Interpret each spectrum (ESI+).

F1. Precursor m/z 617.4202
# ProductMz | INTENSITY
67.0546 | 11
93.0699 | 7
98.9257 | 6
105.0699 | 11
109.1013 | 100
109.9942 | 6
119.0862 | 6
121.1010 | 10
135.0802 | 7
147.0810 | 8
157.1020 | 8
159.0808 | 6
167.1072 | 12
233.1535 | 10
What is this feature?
[M+H]+ of C40H56O5; best candidate, uncertain: Fucoxanthinol, CC(C=C=C1C(C)(C)CC(O)CC1(C)O)=CC=CC(C)=CC=CC=C(C)C=CC=C(C)C(=O)CC12OC1(C)CC(O)CC2(C)C. Likely class: Prenol lipids. Estimated probability 0.57. Elutes at 417 s.
Peak formulas, by exact mass: 233.1535 C15H21O2+ | 167.1072 C10H15O2+ | 159.0808 C11H11O+ | 157.1020 C12H13+ | 147.0810 C10H11O+ | 135.0802 C9H11O+ | 121.1010 C9H13+ | 119.0862 C9H11+ | 109.1013 C8H13+ | 105.0699 C8H9+ | 93.0699 C7H9+ | 67.0546 C5H7+
Structure candidates for C40H56O5 [M+H]+, most likely first: Fucoxanthinol, CC(C=C=C1C(C)(C)CC(O)CC1(C)O)=CC=CC(C)=CC=CC=C(C)C=CC=C(C)C(=O)CC12OC1(C)CC(O)CC2(C)C, p=0.57 | other, p=0.43

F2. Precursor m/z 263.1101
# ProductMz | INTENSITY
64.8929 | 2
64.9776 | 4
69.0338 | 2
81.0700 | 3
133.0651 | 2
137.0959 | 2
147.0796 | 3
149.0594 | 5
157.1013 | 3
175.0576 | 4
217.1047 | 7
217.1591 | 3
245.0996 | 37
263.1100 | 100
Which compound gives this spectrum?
Neutral losses: H2O to 245.0996, CH2O2 to 217.1047. Ranked ion formulas (unconfirmed): C15H19O2S+, score 0.71. If C15H19O2S+: assigned ions: 245.0996 C15H17OS+, 217.1047 C14H17S+, 175.0576 C11H11S+, 157.1013 C12H13+, 149.0594 C9H9O2+, 147.0796 C10H11O+, 137.0959 C9H13O+, 133.0651 C9H9O+, 81.0700 C6H9+, 69.0338 C4H5O+. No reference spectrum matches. Elutes at 259 s.

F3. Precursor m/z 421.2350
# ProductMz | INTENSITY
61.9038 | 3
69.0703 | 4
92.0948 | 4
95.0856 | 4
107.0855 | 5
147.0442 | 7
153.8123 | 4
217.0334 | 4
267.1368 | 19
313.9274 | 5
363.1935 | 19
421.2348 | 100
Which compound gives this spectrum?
Composition C25H34NaO4+; not identified further. This ion alone may not settle the call. Elutes at 360 s.

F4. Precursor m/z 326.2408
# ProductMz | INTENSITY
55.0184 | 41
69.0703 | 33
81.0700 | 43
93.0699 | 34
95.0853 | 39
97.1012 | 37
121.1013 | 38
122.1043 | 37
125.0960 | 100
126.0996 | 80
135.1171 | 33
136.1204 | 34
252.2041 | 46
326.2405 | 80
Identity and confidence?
Tentative composition C19H33O4+. The selected precursor is its M+1 isotope peak. Estimated probability 0.85. Elutes at 346 s.

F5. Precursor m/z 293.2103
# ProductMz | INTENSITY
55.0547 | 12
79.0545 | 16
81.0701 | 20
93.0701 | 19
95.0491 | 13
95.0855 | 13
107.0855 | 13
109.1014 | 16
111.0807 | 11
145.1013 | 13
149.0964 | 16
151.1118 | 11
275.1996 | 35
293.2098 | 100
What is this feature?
Tentative composition C18H29O3+. This scan alone may not settle the call. Estimated probability 0.88. Elutes at 312 s.
Peak formulas, by exact mass: 293.2098 C18H29O3+ (precursor) | 151.1118 C10H15O+ | 149.0964 C10H13O+ | 145.1013 C11H13+ | 111.0807 C7H11O+ | 109.1014 C8H13+ | 107.0855 C8H11+ | 95.0855 C7H11+ | 95.0491 C6H7O+ | 93.0701 C7H9+ | 81.0701 C6H9+ | 79.0545 C6H7+ | 55.0547 C4H7+

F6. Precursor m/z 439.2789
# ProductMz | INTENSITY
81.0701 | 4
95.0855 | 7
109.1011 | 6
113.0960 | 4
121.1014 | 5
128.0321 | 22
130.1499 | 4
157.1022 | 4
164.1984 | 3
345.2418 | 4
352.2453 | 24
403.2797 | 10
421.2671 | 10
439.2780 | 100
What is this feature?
Ion C21H40N2NaO6+, likely [M+Na]+ of C21H40N2O6; structure open. Likely class: Carboxylic acids and derivatives. This scan alone may not settle the call. Estimated probability 0.88. Elutes at 360 s.
Peak formulas, by exact mass: 439.2780 C21H40N2NaO6+ (precursor) | 421.2671 C21H38N2NaO5+ (loss of H2O) | 403.2797 C20H39N2O6+ (loss of CHNa) | 352.2453 C18H35NNaO4+ (loss of C3H5NO2) | 157.1022 C12H13+ | 128.0321 C3H7NNaO3+ | 121.1014 C9H13+ | 113.0960 C7H13O+ | 109.1011 C8H13+ | 95.0855 C7H11+ | 81.0701 C6H9+
Structure candidates for C21H40N2O6 [M+Na]+, most likely first: CCCCCCCCCCCCCC(O)CC(=O)NCC(=O)NC(CO)C(=O)O (in silico), p=0.06 | CC(C)CCCCCCCCCCC(O)CC(=O)NCC(=O)NC(CO)C(=O)O (in silico), p=0.04 | other, p=0.90

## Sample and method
Source given for the study: environmental samples
Instrument: Q Exactive
This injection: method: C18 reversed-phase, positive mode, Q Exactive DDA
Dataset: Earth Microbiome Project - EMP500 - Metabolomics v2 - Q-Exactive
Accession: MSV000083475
